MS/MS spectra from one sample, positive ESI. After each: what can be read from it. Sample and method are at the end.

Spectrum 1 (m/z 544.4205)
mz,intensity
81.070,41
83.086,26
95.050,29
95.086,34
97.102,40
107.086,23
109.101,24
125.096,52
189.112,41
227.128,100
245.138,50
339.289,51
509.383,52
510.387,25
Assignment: Precursor loses H2O + NH3 to 509.383. Peaks explained: 509.383 C30H53O6+, 339.289 C21H39O3+, 245.138 C12H21O5+, 227.128 C12H19O4+, 189.112 C9H17O4+, 81.070 C6H9+. Best ion formula, uncertain: C30H58NO7+. tR 352 s.

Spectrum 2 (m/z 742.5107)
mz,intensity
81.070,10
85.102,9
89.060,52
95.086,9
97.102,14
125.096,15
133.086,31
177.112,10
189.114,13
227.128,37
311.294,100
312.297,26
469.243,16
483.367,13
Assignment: [M+NH4]+ of C40H68O11; a weak lead is Nigericin, COC1CC(CC2CCC(C)C(C(C)C(=O)O)O2)OC2(OC(C)(C3CCC(C)(C4OC(C5OC(O)(CO)C(C)CC5C)CC4C)O3)CC2C)C1C or something close to it. tR 358 s.
Possible structures for C40H68O11 [M+NH4]+ (probability): Abierixin, COC1CC(CC(O)CCC(C)C=C(C)C(=O)O)OC2(OC(C)(C3CCC(C)(C4OC(C5OC(O)(CO)C(C)CC5C)CC4C)O3)CC2C)C1C 18% | Nigericin, COC1CC(CC2CCC(C)C(C(C)C(=O)O)O2)OC2(OC(C)(C3CCC(C)(C4OC(C5OC(O)(CO)C(C)CC5C)CC4C)O3)CC2C)C1C 14% | CC1CC(C)C(O)(CO)OC1C1CC(C)C(C2(C)CCC(C3(C)CC(C)C4(OC(CC5CCC(C)C(C(C)C(=O)O)O5)CC(CO)C4C)O3)O2)O1 9% | not listed 59%

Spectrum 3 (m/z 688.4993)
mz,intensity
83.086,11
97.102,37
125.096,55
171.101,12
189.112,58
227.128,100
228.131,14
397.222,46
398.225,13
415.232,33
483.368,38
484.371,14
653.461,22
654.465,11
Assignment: Precursor loses H2O + NH3 to 653.461. Fragments: 227.128 C12H19O4+, 189.112 C9H17O4+. Best ion formula, uncertain: C37H70NO10+. tR 358 s.

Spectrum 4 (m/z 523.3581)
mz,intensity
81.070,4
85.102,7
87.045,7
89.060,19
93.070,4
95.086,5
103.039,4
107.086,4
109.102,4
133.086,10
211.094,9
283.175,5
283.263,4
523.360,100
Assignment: Best ion formula, uncertain: C28H52NaO7+. tR 351 s.

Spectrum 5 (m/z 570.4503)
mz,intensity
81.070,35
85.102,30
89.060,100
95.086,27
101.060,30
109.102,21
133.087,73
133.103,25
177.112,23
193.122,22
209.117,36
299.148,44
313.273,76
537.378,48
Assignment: Low-mass fragments fit 89.060 C4H9O2+, 85.102 C6H13+, 81.070 C6H9+. Commonly read as 89.060 (polyethylene glycol unit), though other structures fit. No confident formula. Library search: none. tR 350 s.

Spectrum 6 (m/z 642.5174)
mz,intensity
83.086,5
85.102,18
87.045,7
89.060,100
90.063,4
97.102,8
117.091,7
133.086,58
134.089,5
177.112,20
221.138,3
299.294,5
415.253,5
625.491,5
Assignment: Fragments: 177.112 C8H17O4+, 89.060 C4H9O2+. [M+NH4]+ of C33H68O10; a weak lead is CCCCCCCCCCCCCCCOCCOCCOCCOCCOCCOCCOCCOCCOCCO or something close to it. Likely class: Organooxygen compounds. tR 352 s.
Possible structures for C33H68O10 [M+NH4]+ (probability): CCCCCCCCCCCCCCCOCCOCCOCCOCCOCCOCCOCCOCCOCCO 51% | not listed 49%

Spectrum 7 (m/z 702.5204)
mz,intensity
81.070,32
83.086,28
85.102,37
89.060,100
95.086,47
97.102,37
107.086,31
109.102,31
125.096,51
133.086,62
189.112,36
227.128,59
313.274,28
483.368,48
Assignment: Low-mass fragments fit 95.086 C7H11+, 89.060 C4H9O2+, 85.102 C6H13+. Commonly read as 89.060 (polyethylene glycol unit), though other structures fit. No confident formula. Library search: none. tR 356 s.

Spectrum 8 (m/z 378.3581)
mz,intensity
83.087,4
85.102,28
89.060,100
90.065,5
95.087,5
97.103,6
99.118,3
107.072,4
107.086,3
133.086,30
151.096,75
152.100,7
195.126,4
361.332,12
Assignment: Precursor loses NH3 to 361.332. [M+NH4]+ of C21H44O4; a weak lead is 2-[2-(2-pentadecoxyethoxy)ethoxy]ethanol, CCCCCCCCCCCCCCCOCCOCCOCCO or something close to it. Likely class: Organooxygen compounds. tR 355 s.
Possible structures for C21H44O4 [M+NH4]+ (probability): 2-[2-(2-pentadecoxyethoxy)ethoxy]ethanol, CCCCCCCCCCCCCCCOCCOCCOCCO 65% | not listed 35%

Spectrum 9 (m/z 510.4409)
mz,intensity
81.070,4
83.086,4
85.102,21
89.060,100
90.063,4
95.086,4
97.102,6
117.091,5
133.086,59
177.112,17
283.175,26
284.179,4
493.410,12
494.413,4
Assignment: Low-mass fragments fit 97.102 C7H13+, 89.060 C4H9O2+, 85.102 C6H13+. Commonly read as 89.060 (polyethylene glycol unit), though other structures fit. No confident formula. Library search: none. tR 352 s.

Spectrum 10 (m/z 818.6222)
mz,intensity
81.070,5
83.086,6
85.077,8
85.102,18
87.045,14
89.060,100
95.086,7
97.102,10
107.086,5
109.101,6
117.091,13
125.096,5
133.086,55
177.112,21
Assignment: Ion C41H88NO14+, likely [M+NH4]+ of C41H84O14; structure open. tR 351 s.
Possible structures for C41H84O14 [M+NH4]+ (probability): CCCCCCCCCCCCCCCOCCOCCOCCOCCOCCOCCOCCOCCOCCOCCOCCOCCOCCO 50% | not listed 50%

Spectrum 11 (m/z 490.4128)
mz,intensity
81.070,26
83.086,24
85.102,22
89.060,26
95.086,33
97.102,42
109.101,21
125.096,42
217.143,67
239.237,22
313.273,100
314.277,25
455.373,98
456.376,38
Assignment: Best ion formula, uncertain: C27H56NO6+. tR 354 s.

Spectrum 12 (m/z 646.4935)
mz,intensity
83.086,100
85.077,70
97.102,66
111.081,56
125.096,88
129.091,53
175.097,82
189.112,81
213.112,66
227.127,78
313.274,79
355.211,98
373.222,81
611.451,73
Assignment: Low-mass fragments fit 97.102 C7H13+, 85.077 C4H9N2+, 83.086 C6H11+. No confident formula. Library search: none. tR 357 s.

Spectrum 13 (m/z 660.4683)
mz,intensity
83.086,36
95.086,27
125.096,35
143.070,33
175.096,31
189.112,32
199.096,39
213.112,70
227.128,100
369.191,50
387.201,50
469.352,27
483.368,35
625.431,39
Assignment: Precursor loses H2O + NH3 to 625.431. Best ion formula, uncertain: C35H66NO10+. tR 353 s.

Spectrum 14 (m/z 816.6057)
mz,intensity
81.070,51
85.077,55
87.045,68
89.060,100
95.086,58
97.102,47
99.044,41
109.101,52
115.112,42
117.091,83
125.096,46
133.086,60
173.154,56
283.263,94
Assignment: Best ion formula, uncertain: C41H86NO14+. This scan alone may not settle the call. tR 354 s.

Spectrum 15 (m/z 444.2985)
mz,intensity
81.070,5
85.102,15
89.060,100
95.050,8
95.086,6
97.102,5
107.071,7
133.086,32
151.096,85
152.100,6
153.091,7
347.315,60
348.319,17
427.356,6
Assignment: Likely 2-[2-(2-tetradecoxyethoxy)ethoxy]ethyl hydrogen sulfate, CCCCCCCCCCCCCCOCCOCCOCCOS(=O)(=O)O or a close isomer (C20H42O7S, [M+NH4]+). Likely class: Organic sulfuric acids and derivatives. tR 357 s.
Possible structures for C20H42O7S [M+NH4]+ (probability): 2-[2-(2-tetradecoxyethoxy)ethoxy]ethyl hydrogen sulfate, CCCCCCCCCCCCCCOCCOCCOCCOS(=O)(=O)O 71% | not listed 29%

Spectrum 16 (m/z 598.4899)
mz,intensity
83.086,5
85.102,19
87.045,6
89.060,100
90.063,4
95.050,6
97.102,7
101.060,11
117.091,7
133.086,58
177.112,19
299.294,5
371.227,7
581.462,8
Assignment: Main product ions: 581.462 C31H65O9+, 371.227 C16H35O9+, 101.060 C5H9O2+, 85.102 C6H13+. [M+NH4]+ of C31H64O9; a weak lead is CCCCCCCCCCCCCCCOCCOCCOCCOCCOCCOCCOCCOCCO or something close to it. Likely class: Organooxygen compounds. tR 353 s.
Possible structures for C31H64O9 [M+NH4]+ (probability): CCCCCCCCCCCCCCCOCCOCCOCCOCCOCCOCCOCCOCCO 66% | not listed 34%

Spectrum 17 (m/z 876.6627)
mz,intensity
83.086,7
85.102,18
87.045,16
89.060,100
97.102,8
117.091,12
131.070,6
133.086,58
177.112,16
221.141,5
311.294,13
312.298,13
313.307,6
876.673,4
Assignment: Fragments: 177.112 C8H17O4+, 89.060 C4H9O2+, 85.102 C6H13+. [M+NH4]+ of C44H90O15; a weak lead is CCCCCCCCCCCCCCCCOCCOCCOCCOCCOCCOCCOCCOCCOCCOCCOCCOCCOCCOCCO or something close to it. Likely class: Organooxygen compounds. tR 357 s.
Possible structures for C44H90O15 [M+NH4]+ (probability): CCCCCCCCCCCCCCCCOCCOCCOCCOCCOCCOCCOCCOCCOCCOCCOCCOCCOCCOCCO 43% | not listed 57%

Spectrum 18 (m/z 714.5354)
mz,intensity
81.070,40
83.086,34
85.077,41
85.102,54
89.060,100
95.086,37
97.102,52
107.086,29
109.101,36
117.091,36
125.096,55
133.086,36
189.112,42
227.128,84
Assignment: Best ion formula, uncertain: C36H76NO12+. This ion alone may not settle the call. tR 357 s.

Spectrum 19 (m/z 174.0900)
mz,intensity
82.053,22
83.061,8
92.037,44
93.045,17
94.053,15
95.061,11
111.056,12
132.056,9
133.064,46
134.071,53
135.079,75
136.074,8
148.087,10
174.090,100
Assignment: Low-mass fragments fit 95.061 C5H7N2+. No confident formula. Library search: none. tR 358 s.

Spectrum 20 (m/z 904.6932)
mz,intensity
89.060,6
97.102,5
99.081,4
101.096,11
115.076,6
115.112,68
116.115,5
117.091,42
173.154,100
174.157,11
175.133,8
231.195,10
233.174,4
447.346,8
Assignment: Fragments: 173.154 C10H21O2+, 115.112 C7H15O+. Best ion formula, uncertain: C46H98NO15+. Likely class: Organooxygen compounds. tR 355 s.
Possible structures for C46H94O15 [M+NH4]+ (probability): CCCCOCC(C)OCC(C)OCC(C)OCC(C)OCC(C)OCC(C)OCC(C)OCC(C)OCC(C)OCC(C)OCC(C)OCC(C)OCC(C)OCC(C)O 43% | CCCCOC(C)COC(C)COC(C)COC(C)COC(C)COC(C)COC(C)COC(C)COC(C)COC(C)COC(C)COC(C)COC(C)COC(C)CO 9% | not listed 48%

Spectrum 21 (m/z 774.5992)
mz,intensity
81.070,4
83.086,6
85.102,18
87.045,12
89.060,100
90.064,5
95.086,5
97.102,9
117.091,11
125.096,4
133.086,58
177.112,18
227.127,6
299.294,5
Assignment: Low-mass fragments fit 89.060 C4H9O2+, 87.045 C4H7O2+, 85.102 C6H13+. Commonly read as 89.060 (polyethylene glycol unit), though other structures fit. No confident formula. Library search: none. tR 351 s.

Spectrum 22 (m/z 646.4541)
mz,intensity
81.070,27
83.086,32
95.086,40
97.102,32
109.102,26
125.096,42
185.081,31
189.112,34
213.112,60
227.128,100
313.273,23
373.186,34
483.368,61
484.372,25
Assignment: Fragments: 483.368 C28H51O6+, 227.128 C12H19O4+, 213.112 C11H17O4+, 95.086 C7H11+. Best ion formula, uncertain: C34H64NO10+. tR 350 s.

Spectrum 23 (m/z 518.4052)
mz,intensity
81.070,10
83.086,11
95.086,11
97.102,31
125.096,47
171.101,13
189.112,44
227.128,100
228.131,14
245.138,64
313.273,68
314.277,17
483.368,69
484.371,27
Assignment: Precursor loses H2O + NH3 to 483.368. Best ion formula, uncertain: C28H56NO7+. tR 351 s.

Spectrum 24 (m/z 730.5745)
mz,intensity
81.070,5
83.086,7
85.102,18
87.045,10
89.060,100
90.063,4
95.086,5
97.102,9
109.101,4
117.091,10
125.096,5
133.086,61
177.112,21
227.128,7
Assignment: Low-mass fragments fit 89.060 C4H9O2+, 87.045 C4H7O2+, 85.102 C6H13+. Commonly read as 89.060 (polyethylene glycol unit), though other structures fit. No confident formula. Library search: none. tR 351 s.

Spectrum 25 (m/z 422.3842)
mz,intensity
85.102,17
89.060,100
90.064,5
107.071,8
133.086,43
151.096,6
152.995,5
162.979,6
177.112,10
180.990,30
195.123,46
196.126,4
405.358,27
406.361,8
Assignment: Precursor loses NH3 to 405.358. [M+NH4]+ of C23H48O5; a weak lead is 2-[2-[2-(2-pentadecoxyethoxy)ethoxy]ethoxy]ethanol, CCCCCCCCCCCCCCCOCCOCCOCCOCCO or something close to it. Likely class: Organooxygen compounds. tR 355 s.
Possible structures for C23H48O5 [M+NH4]+ (probability): 2-[2-[2-(2-pentadecoxyethoxy)ethoxy]ethoxy]ethanol, CCCCCCCCCCCCCCCOCCOCCOCCOCCO 52% | not listed 48%

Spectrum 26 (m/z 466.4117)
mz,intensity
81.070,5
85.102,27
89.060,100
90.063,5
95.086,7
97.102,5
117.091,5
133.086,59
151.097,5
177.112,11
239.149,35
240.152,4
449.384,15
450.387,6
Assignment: Precursor loses NH3 to 449.384. Fragment formulas: 239.149 C10H23O6+, 85.102 C6H13+. [M+NH4]+ of C25H52O6; a weak lead is CCCCCCCCCCCCCCCOCCOCCOCCOCCOCCO or something close to it. Likely class: Organooxygen compounds. tR 352 s.
Possible structures for C25H52O6 [M+NH4]+ (probability): CCCCCCCCCCCCCCCOCCOCCOCCOCCOCCO 53% | not listed 47%

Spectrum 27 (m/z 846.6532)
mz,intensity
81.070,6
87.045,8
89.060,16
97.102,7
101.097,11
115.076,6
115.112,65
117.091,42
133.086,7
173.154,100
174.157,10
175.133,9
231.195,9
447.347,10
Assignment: Ion C43H92NO14+, likely [M+NH4]+ of C43H88O14; structure open. Likely class: Organooxygen compounds. tR 350 s.
Possible structures for C43H88O14 [M+NH4]+ (probability): CCCCOCC(C)OCC(C)OCC(C)OCC(C)OCC(C)OCC(C)OCC(C)OCC(C)OCC(C)OCC(C)OCC(C)OCC(C)OCC(C)O (in silico) 17% | CCCCOC(C)COC(C)COC(C)COC(C)COC(C)COC(C)COC(C)COC(C)COC(C)COC(C)COC(C)COC(C)COC(C)CO 9% | not listed 74%

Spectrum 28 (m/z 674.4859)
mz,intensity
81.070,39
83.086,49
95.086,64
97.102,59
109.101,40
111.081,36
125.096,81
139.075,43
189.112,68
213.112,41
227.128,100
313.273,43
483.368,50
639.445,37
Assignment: Best ion formula, uncertain: C36H68NO10+. This scan alone may not settle the call. tR 353 s.

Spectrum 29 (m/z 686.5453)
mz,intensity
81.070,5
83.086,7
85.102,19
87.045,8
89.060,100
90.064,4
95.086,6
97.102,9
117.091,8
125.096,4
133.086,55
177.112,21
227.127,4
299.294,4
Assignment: [M+NH4]+ of C35H72O11; a weak lead is CCCCCCCCCCCCCCCOCCOCCOCCOCCOCCOCCOCCOCCOCCOCCO or something close to it. Likely class: Organooxygen compounds. This scan alone may not settle the call. tR 352 s.

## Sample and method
Listed for the study as a whole: Homo sapiens, environmental samples
Instrument: Orbitrap (Q-Exactive)
Study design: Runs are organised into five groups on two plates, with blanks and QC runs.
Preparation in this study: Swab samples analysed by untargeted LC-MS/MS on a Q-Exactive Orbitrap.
Material: swab
Accession: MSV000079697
